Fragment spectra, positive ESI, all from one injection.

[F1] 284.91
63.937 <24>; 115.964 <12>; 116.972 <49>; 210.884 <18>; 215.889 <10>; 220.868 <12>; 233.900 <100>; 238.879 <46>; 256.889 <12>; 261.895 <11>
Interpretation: Likely inorganic or metal-containing ion. RT = 6.7 min

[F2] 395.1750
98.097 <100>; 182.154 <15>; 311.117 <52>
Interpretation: By mass alone: 98.097 C6H12N+. RT = 6.6 min

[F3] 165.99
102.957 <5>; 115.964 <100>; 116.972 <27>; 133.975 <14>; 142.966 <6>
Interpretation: Likely inorganic or metal-containing ion. RT = 6.6 min

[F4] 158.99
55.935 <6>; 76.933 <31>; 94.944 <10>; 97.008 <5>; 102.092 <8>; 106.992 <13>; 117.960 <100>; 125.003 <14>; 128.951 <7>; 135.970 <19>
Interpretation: Likely inorganic or metal-containing ion. RT = 6.7 min

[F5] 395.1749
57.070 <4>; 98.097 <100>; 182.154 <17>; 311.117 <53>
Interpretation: By mass alone: 98.097 C6H12N+. RT = 6.6 min

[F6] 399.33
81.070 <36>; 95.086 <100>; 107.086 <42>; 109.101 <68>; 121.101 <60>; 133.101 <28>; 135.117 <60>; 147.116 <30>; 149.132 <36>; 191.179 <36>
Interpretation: By mass alone: 135.117 C10H15+, 133.101 C10H13+, 121.101 C9H13+, 109.101 C8H13+, 107.086 C8H11+, 95.086 C7H11+, 81.070 C6H9+. RT = 6.7 min

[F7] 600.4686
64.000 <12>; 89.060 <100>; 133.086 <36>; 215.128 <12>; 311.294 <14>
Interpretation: By mass alone: 133.086 C6H13O3+, 89.060 C4H9O2+. Possible markers: 133.086 (polyethylene glycol unit), 89.060 (polyethylene glycol unit). RT = 6.6 min

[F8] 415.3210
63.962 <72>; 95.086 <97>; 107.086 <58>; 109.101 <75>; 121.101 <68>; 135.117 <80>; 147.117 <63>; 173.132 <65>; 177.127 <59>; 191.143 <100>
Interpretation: By mass alone: 147.117 C11H15+, 135.117 C10H15+, 121.101 C9H13+, 109.101 C8H13+, 107.086 C8H11+, 95.086 C7H11+. RT = 6.7 min

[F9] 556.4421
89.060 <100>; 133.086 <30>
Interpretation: By mass alone: 133.086 C6H13O3+, 89.060 C4H9O2+. Possible markers: 133.086 (polyethylene glycol unit), 89.060 (polyethylene glycol unit). RT = 6.7 min

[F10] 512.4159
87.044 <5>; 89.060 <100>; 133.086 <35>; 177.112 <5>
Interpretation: By mass alone: 133.086 C6H13O3+, 89.060 C4H9O2+. Possible markers: 133.086 (polyethylene glycol unit), 89.060 (polyethylene glycol unit). RT = 6.7 min

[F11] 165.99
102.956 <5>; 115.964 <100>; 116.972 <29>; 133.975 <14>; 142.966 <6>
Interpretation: Likely inorganic or metal-containing ion. RT = 6.7 min

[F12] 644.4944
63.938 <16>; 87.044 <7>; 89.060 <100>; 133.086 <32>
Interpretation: By mass alone: 133.086 C6H13O3+, 89.060 C4H9O2+, 87.044 C4H7O2+. Possible markers: 133.086 (polyethylene glycol unit), 89.060 (polyethylene glycol unit). RT = 6.6 min

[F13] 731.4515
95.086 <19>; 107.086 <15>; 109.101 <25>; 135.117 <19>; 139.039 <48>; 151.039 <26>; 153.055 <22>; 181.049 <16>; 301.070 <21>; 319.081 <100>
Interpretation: By mass alone: 153.055 C8H9O3+, 139.039 C7H7O3+, 135.117 C10H15+, 109.101 C8H13+, 107.086 C8H11+, 95.086 C7H11+. RT = 6.6 min

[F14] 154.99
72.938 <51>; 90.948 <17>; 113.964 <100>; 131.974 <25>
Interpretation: Likely inorganic or metal-containing ion. RT = 6.6 min

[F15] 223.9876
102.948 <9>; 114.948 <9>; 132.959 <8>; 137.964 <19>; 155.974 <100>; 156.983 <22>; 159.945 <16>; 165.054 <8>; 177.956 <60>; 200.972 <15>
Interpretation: Likely inorganic or metal-containing ion. RT = 6.7 min

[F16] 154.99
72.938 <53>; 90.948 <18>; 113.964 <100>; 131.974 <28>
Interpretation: Likely inorganic or metal-containing ion. RT = 6.6 min

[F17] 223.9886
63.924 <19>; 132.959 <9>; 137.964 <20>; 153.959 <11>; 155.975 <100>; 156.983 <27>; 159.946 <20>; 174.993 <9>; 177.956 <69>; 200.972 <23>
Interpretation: Likely inorganic or metal-containing ion. RT = 6.6 min

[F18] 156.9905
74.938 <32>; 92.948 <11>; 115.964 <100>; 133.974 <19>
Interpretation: Likely inorganic or metal-containing ion. RT = 6.7 min

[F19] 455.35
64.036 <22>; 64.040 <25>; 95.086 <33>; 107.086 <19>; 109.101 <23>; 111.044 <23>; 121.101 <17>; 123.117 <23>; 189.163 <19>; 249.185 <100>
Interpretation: By mass alone: 123.117 C9H15+, 121.101 C9H13+, 111.044 C6H7O2+, 109.101 C8H13+, 107.086 C8H11+, 95.086 C7H11+. RT = 6.7 min

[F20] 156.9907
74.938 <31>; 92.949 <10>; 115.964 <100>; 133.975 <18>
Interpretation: Likely inorganic or metal-containing ion. RT = 6.6 min

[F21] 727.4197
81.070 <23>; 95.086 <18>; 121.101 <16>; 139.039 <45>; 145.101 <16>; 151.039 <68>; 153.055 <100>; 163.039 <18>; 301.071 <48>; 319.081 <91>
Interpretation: By mass alone: 153.055 C8H9O3+, 151.039 C8H7O3+, 145.101 C11H13+, 139.039 C7H7O3+, 121.101 C9H13+, 95.086 C7H11+, 81.070 C6H9+. RT = 6.6 min

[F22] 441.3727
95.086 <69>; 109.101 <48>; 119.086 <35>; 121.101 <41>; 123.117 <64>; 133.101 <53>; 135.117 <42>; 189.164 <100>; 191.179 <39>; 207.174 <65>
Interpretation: By mass alone: 135.117 C10H15+, 133.101 C10H13+, 123.117 C9H15+, 121.101 C9H13+, 119.086 C9H11+, 109.101 C8H13+, 95.086 C7H11+. RT = 6.6 min

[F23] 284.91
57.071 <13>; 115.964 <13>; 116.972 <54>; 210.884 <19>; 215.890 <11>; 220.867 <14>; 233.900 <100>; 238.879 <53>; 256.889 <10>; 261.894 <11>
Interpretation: Likely inorganic or metal-containing ion. RT = 6.6 min

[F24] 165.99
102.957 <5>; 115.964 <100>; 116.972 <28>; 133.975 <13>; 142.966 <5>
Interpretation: Likely inorganic or metal-containing ion. RT = 6.6 min

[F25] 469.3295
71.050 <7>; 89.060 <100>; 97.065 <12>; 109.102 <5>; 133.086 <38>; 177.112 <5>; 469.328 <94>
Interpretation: By mass alone: 133.086 C6H13O3+, 109.102 C8H13+, 97.065 C6H9O+, 89.060 C4H9O2+, 71.050 C4H7O+. Possible markers: 133.086 (polyethylene glycol unit), 89.060 (polyethylene glycol unit). RT = 6.6 min

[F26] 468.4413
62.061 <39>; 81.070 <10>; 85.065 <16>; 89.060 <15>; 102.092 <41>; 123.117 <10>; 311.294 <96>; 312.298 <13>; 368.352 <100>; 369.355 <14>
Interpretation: By mass alone: 123.117 C9H15+, 102.092 C5H12NO+, 89.060 C4H9O2+, 85.065 C5H9O+, 81.070 C6H9+. Possible markers: 89.060 (polyethylene glycol unit). RT = 6.7 min

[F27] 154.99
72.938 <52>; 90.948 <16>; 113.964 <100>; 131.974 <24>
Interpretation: Likely inorganic or metal-containing ion. RT = 6.7 min

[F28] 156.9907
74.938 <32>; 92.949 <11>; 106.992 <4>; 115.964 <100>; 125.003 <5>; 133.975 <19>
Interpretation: Likely inorganic or metal-containing ion. RT = 6.6 min

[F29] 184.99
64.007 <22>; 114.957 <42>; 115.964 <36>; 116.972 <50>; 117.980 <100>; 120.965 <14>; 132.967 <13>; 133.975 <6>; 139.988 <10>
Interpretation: Likely inorganic or metal-containing ion. RT = 6.6 min

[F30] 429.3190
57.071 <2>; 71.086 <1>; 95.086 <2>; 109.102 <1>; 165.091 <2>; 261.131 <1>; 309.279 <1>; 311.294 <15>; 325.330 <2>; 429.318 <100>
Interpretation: By mass alone: 165.091 C10H13O2+, 109.102 C8H13+, 95.086 C7H11+, 71.086 C5H11+. RT = 6.6 min

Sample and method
Organism: Euphorbiaceae
MS platform: Q-Exactive Plus
Preparation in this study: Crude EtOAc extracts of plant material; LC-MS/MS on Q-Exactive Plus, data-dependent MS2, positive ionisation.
Material: plant crude extract
Extract: ethyl acetate
Method: Q-Exactive Plus, ddMS2, positive mode
Setting: New Caledonia
Data set: New Caledonian Euphorbiaceae part2
Accession: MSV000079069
